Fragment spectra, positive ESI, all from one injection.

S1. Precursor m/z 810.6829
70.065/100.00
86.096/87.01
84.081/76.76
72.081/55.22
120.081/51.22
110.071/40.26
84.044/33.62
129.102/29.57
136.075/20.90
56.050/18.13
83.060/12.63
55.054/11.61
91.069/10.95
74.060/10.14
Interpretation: Low-mass fragments fit 136.075 C8H10NO+, 110.071 C5H8N3+, 86.096 C5H12N+, 84.081 C5H10N+, 84.044 C4H6NO+, 83.060 C4H7N2+, 74.060 C3H8NO+, 72.081 C4H10N+, 70.065 C4H8N+, 56.050 C3H6N+, 55.054 C4H7+. No formula scored well. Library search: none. It comes off at 5.0 min.

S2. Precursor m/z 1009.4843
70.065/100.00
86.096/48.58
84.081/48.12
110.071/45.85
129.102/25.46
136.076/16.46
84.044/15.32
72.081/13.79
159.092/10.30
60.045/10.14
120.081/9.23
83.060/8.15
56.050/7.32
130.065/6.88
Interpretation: Low-mass fragments fit 159.092 C10H11N2+, 136.076 C8H10NO+, 130.065 C9H8N+, 110.071 C5H8N3+, 86.096 C5H12N+, 84.081 C5H10N+, 84.044 C4H6NO+, 83.060 C4H7N2+, 72.081 C4H10N+, 70.065 C4H8N+, 60.045 C2H6NO+, 56.050 C3H6N+. No formula scored well. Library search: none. It comes off at 4.9 min.

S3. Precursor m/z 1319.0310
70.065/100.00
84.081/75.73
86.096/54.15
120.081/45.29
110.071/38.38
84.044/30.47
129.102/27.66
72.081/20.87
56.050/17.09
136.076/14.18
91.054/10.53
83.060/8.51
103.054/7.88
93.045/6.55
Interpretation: Low-mass fragments fit 136.076 C8H10NO+, 110.071 C5H8N3+, 103.054 C8H7+, 93.045 C5H5N2+, 91.054 C7H7+, 86.096 C5H12N+, 84.081 C5H10N+, 84.044 C4H6NO+, 83.060 C4H7N2+, 72.081 C4H10N+, 70.065 C4H8N+, 56.050 C3H6N+. No formula scored well. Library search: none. It comes off at 4.9 min.

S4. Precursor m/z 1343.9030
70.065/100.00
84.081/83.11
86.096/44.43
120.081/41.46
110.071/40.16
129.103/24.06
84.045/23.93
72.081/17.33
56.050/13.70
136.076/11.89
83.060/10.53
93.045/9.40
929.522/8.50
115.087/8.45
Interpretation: Low-mass fragments fit 136.076 C8H10NO+, 115.087 C5H11N2O+, 110.071 C5H8N3+, 93.045 C5H5N2+, 86.096 C5H12N+, 84.081 C5H10N+, 84.045 C4H6NO+, 83.060 C4H7N2+, 72.081 C4H10N+, 70.065 C4H8N+, 56.050 C3H6N+. No formula scored well. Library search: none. It comes off at 4.9 min.

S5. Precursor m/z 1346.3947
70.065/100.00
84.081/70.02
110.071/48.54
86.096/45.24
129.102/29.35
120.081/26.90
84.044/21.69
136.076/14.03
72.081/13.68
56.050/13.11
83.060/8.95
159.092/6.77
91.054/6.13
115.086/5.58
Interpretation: Low-mass fragments fit 159.092 C10H11N2+, 136.076 C8H10NO+, 115.086 C5H11N2O+, 110.071 C5H8N3+, 91.054 C7H7+, 86.096 C5H12N+, 84.081 C5H10N+, 84.044 C4H6NO+, 83.060 C4H7N2+, 72.081 C4H10N+, 70.065 C4H8N+, 56.050 C3H6N+. No formula scored well. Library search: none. It comes off at 4.9 min.

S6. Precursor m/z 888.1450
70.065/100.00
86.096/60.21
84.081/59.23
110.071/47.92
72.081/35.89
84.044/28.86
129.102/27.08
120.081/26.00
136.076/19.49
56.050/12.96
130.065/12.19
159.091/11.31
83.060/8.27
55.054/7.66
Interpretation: Low-mass fragments fit 159.091 C10H11N2+, 136.076 C8H10NO+, 130.065 C9H8N+, 110.071 C5H8N3+, 86.096 C5H12N+, 84.081 C5H10N+, 84.044 C4H6NO+, 83.060 C4H7N2+, 72.081 C4H10N+, 70.065 C4H8N+, 56.050 C3H6N+, 55.054 C4H7+. No formula scored well. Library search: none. It comes off at 4.9 min.

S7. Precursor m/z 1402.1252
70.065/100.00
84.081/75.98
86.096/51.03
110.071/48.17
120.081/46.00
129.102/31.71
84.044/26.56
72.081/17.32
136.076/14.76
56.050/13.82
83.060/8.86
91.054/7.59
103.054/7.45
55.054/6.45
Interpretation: Low-mass fragments fit 136.076 C8H10NO+, 110.071 C5H8N3+, 103.054 C8H7+, 91.054 C7H7+, 86.096 C5H12N+, 84.081 C5H10N+, 84.044 C4H6NO+, 83.060 C4H7N2+, 72.081 C4H10N+, 70.065 C4H8N+, 56.050 C3H6N+, 55.054 C4H7+. No formula scored well. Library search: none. It comes off at 4.9 min.

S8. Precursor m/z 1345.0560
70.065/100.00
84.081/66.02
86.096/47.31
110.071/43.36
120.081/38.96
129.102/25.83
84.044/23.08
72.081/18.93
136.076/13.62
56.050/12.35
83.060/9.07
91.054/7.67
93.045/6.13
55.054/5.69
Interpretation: Low-mass fragments fit 136.076 C8H10NO+, 110.071 C5H8N3+, 93.045 C5H5N2+, 91.054 C7H7+, 86.096 C5H12N+, 84.081 C5H10N+, 84.044 C4H6NO+, 83.060 C4H7N2+, 72.081 C4H10N+, 70.065 C4H8N+, 56.050 C3H6N+, 55.054 C4H7+. No formula scored well. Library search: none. It comes off at 5.0 min.

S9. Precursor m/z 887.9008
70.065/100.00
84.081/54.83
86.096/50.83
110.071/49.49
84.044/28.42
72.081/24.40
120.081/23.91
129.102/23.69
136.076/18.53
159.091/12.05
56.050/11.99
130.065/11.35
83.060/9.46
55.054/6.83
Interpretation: Low-mass fragments fit 159.091 C10H11N2+, 136.076 C8H10NO+, 130.065 C9H8N+, 110.071 C5H8N3+, 86.096 C5H12N+, 84.081 C5H10N+, 84.044 C4H6NO+, 83.060 C4H7N2+, 72.081 C4H10N+, 70.065 C4H8N+, 56.050 C3H6N+, 55.054 C4H7+. No formula scored well. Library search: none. It comes off at 4.9 min.

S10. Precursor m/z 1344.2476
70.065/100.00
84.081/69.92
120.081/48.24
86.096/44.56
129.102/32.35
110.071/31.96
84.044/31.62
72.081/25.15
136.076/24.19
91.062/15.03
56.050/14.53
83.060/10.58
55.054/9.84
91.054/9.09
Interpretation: Low-mass fragments fit 136.076 C8H10NO+, 110.071 C5H8N3+, 91.054 C7H7+, 86.096 C5H12N+, 84.081 C5H10N+, 84.044 C4H6NO+, 83.060 C4H7N2+, 72.081 C4H10N+, 70.065 C4H8N+, 56.050 C3H6N+, 55.054 C4H7+. No formula scored well. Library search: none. It comes off at 4.9 min.

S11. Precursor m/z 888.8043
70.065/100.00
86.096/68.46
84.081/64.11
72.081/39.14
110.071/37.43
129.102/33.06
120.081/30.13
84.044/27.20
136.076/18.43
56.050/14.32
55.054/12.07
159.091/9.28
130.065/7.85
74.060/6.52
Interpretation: Low-mass fragments fit 159.091 C10H11N2+, 136.076 C8H10NO+, 130.065 C9H8N+, 110.071 C5H8N3+, 86.096 C5H12N+, 84.081 C5H10N+, 84.044 C4H6NO+, 74.060 C3H8NO+, 72.081 C4H10N+, 70.065 C4H8N+, 56.050 C3H6N+, 55.054 C4H7+. No formula scored well. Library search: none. It comes off at 4.9 min.

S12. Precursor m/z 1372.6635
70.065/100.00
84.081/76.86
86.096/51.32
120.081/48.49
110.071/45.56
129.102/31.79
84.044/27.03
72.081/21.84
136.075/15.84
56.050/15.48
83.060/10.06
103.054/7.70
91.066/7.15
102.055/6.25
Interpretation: Low-mass fragments fit 136.075 C8H10NO+, 110.071 C5H8N3+, 103.054 C8H7+, 102.055 C4H8NO2+, 86.096 C5H12N+, 84.081 C5H10N+, 84.044 C4H6NO+, 83.060 C4H7N2+, 72.081 C4H10N+, 70.065 C4H8N+, 56.050 C3H6N+. No formula scored well. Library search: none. It comes off at 4.9 min.

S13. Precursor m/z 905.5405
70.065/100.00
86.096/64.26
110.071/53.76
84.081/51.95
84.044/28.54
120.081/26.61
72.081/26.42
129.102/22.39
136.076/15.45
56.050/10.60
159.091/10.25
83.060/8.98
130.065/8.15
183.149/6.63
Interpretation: Low-mass fragments fit 159.091 C10H11N2+, 136.076 C8H10NO+, 130.065 C9H8N+, 110.071 C5H8N3+, 86.096 C5H12N+, 84.081 C5H10N+, 84.044 C4H6NO+, 83.060 C4H7N2+, 72.081 C4H10N+, 70.065 C4H8N+, 56.050 C3H6N+. No formula scored well. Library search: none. It comes off at 4.9 min.

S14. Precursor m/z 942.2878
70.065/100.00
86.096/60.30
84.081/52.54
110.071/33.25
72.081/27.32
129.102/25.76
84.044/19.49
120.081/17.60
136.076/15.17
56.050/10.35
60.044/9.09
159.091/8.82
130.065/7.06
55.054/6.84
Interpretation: Low-mass fragments fit 159.091 C10H11N2+, 136.076 C8H10NO+, 130.065 C9H8N+, 110.071 C5H8N3+, 86.096 C5H12N+, 84.081 C5H10N+, 84.044 C4H6NO+, 72.081 C4H10N+, 70.065 C4H8N+, 60.044 C2H6NO+, 56.050 C3H6N+, 55.054 C4H7+. No formula scored well. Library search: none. It comes off at 4.9 min.

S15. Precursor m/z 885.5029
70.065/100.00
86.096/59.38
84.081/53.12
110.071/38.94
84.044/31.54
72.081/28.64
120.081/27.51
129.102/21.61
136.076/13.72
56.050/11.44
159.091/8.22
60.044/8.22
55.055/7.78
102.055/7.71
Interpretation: Low-mass fragments fit 159.091 C10H11N2+, 136.076 C8H10NO+, 110.071 C5H8N3+, 102.055 C4H8NO2+, 86.096 C5H12N+, 84.081 C5H10N+, 84.044 C4H6NO+, 72.081 C4H10N+, 70.065 C4H8N+, 60.044 C2H6NO+, 56.050 C3H6N+, 55.055 C4H7+. No formula scored well. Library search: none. It comes off at 5.0 min.

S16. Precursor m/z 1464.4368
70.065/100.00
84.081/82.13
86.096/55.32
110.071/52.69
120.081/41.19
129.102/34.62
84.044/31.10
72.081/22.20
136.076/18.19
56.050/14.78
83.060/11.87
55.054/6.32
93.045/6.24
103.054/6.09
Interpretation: Low-mass fragments fit 136.076 C8H10NO+, 110.071 C5H8N3+, 103.054 C8H7+, 93.045 C5H5N2+, 86.096 C5H12N+, 84.081 C5H10N+, 84.044 C4H6NO+, 83.060 C4H7N2+, 72.081 C4H10N+, 70.065 C4H8N+, 56.050 C3H6N+, 55.054 C4H7+. No formula scored well. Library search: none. It comes off at 4.9 min.

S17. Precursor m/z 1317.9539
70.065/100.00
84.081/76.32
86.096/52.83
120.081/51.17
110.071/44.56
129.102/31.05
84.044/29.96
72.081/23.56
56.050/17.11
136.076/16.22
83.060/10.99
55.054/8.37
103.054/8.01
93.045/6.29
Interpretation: Low-mass fragments fit 136.076 C8H10NO+, 110.071 C5H8N3+, 103.054 C8H7+, 93.045 C5H5N2+, 86.096 C5H12N+, 84.081 C5H10N+, 84.044 C4H6NO+, 83.060 C4H7N2+, 72.081 C4H10N+, 70.065 C4H8N+, 56.050 C3H6N+, 55.054 C4H7+. No formula scored well. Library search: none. It comes off at 4.9 min.

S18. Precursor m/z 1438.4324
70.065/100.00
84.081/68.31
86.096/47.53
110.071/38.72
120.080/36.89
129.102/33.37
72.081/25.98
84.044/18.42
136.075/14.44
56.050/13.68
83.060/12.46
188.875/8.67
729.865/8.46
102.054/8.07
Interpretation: Low-mass fragments fit 136.075 C8H10NO+, 110.071 C5H8N3+, 102.054 C4H8NO2+, 86.096 C5H12N+, 84.081 C5H10N+, 84.044 C4H6NO+, 83.060 C4H7N2+, 72.081 C4H10N+, 70.065 C4H8N+, 56.050 C3H6N+. No formula scored well. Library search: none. It comes off at 4.9 min.

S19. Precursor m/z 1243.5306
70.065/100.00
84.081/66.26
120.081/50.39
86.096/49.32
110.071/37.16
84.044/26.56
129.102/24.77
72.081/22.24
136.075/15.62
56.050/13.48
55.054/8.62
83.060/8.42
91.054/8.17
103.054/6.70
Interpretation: Low-mass fragments fit 136.075 C8H10NO+, 110.071 C5H8N3+, 103.054 C8H7+, 91.054 C7H7+, 86.096 C5H12N+, 84.081 C5H10N+, 84.044 C4H6NO+, 83.060 C4H7N2+, 72.081 C4H10N+, 70.065 C4H8N+, 56.050 C3H6N+, 55.054 C4H7+. No formula scored well. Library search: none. It comes off at 4.9 min.

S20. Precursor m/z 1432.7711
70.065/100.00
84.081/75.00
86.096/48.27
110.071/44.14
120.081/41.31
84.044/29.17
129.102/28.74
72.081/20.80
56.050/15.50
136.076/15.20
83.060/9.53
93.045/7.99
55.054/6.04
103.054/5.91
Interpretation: Low-mass fragments fit 136.076 C8H10NO+, 110.071 C5H8N3+, 103.054 C8H7+, 93.045 C5H5N2+, 86.096 C5H12N+, 84.081 C5H10N+, 84.044 C4H6NO+, 83.060 C4H7N2+, 72.081 C4H10N+, 70.065 C4H8N+, 56.050 C3H6N+, 55.054 C4H7+. No formula scored well. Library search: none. It comes off at 4.9 min.

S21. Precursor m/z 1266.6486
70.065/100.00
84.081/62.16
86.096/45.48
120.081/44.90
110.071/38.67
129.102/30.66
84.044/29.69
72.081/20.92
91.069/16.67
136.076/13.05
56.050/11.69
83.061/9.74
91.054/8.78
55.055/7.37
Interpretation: Low-mass fragments fit 136.076 C8H10NO+, 110.071 C5H8N3+, 91.054 C7H7+, 86.096 C5H12N+, 84.081 C5H10N+, 84.044 C4H6NO+, 83.061 C4H7N2+, 72.081 C4H10N+, 70.065 C4H8N+, 56.050 C3H6N+, 55.055 C4H7+. No formula scored well. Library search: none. It comes off at 4.9 min.

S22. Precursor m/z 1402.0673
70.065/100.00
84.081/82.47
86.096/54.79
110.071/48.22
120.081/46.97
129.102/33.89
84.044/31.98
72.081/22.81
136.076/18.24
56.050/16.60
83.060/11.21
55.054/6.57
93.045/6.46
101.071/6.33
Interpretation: Low-mass fragments fit 136.076 C8H10NO+, 110.071 C5H8N3+, 101.071 C4H9N2O+, 93.045 C5H5N2+, 86.096 C5H12N+, 84.081 C5H10N+, 84.044 C4H6NO+, 83.060 C4H7N2+, 72.081 C4H10N+, 70.065 C4H8N+, 56.050 C3H6N+, 55.054 C4H7+. No formula scored well. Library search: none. It comes off at 4.9 min.

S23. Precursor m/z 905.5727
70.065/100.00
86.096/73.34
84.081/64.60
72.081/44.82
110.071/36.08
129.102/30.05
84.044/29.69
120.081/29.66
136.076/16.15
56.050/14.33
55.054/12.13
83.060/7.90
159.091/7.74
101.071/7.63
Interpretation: Low-mass fragments fit 159.091 C10H11N2+, 136.076 C8H10NO+, 110.071 C5H8N3+, 101.071 C4H9N2O+, 86.096 C5H12N+, 84.081 C5H10N+, 84.044 C4H6NO+, 83.060 C4H7N2+, 72.081 C4H10N+, 70.065 C4H8N+, 56.050 C3H6N+, 55.054 C4H7+. No formula scored well. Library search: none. It comes off at 4.9 min.

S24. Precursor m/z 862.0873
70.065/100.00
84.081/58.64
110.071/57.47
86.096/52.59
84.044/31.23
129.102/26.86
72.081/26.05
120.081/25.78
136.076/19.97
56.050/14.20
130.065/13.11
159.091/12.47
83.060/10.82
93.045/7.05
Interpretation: Low-mass fragments fit 159.091 C10H11N2+, 136.076 C8H10NO+, 130.065 C9H8N+, 110.071 C5H8N3+, 93.045 C5H5N2+, 86.096 C5H12N+, 84.081 C5H10N+, 84.044 C4H6NO+, 83.060 C4H7N2+, 72.081 C4H10N+, 70.065 C4H8N+, 56.050 C3H6N+. No formula scored well. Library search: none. It comes off at 4.9 min.

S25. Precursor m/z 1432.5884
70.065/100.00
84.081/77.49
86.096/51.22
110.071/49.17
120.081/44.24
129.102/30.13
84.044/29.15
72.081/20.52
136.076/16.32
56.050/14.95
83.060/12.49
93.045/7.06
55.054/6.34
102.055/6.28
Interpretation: Low-mass fragments fit 136.076 C8H10NO+, 110.071 C5H8N3+, 102.055 C4H8NO2+, 93.045 C5H5N2+, 86.096 C5H12N+, 84.081 C5H10N+, 84.044 C4H6NO+, 83.060 C4H7N2+, 72.081 C4H10N+, 70.065 C4H8N+, 56.050 C3H6N+, 55.054 C4H7+. No formula scored well. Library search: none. It comes off at 4.9 min.

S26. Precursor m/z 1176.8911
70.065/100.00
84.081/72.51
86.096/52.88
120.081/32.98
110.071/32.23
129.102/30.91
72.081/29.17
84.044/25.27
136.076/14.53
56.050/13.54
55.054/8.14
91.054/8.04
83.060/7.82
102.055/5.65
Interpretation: Low-mass fragments fit 136.076 C8H10NO+, 110.071 C5H8N3+, 102.055 C4H8NO2+, 91.054 C7H7+, 86.096 C5H12N+, 84.081 C5H10N+, 84.044 C4H6NO+, 83.060 C4H7N2+, 72.081 C4H10N+, 70.065 C4H8N+, 56.050 C3H6N+, 55.054 C4H7+. No formula scored well. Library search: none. It comes off at 4.9 min.

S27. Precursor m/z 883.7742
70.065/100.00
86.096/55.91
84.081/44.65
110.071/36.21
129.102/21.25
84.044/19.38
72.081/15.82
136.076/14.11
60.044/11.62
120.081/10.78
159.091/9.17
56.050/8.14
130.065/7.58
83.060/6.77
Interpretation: Low-mass fragments fit 159.091 C10H11N2+, 136.076 C8H10NO+, 130.065 C9H8N+, 110.071 C5H8N3+, 86.096 C5H12N+, 84.081 C5H10N+, 84.044 C4H6NO+, 83.060 C4H7N2+, 72.081 C4H10N+, 70.065 C4H8N+, 60.044 C2H6NO+, 56.050 C3H6N+. No formula scored well. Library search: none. It comes off at 4.9 min.

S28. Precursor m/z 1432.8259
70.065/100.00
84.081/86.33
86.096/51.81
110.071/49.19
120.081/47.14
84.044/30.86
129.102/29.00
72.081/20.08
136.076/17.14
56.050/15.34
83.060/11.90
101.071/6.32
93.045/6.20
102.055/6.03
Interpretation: Low-mass fragments fit 136.076 C8H10NO+, 110.071 C5H8N3+, 102.055 C4H8NO2+, 101.071 C4H9N2O+, 93.045 C5H5N2+, 86.096 C5H12N+, 84.081 C5H10N+, 84.044 C4H6NO+, 83.060 C4H7N2+, 72.081 C4H10N+, 70.065 C4H8N+, 56.050 C3H6N+. No formula scored well. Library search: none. It comes off at 4.9 min.

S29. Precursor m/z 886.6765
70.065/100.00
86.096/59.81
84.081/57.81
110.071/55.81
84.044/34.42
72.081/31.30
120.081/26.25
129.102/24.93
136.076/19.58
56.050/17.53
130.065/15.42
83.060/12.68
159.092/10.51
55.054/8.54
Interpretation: Low-mass fragments fit 159.092 C10H11N2+, 136.076 C8H10NO+, 130.065 C9H8N+, 110.071 C5H8N3+, 86.096 C5H12N+, 84.081 C5H10N+, 84.044 C4H6NO+, 83.060 C4H7N2+, 72.081 C4H10N+, 70.065 C4H8N+, 56.050 C3H6N+, 55.054 C4H7+. No formula scored well. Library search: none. It comes off at 4.9 min.

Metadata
Organism: Mus musculus
MS platform: Q Exactive
Material: feces
Extract: 70% methanol
Genotype: Baat knockout
Project: BAAT knockout mouse metabolome
MassIVE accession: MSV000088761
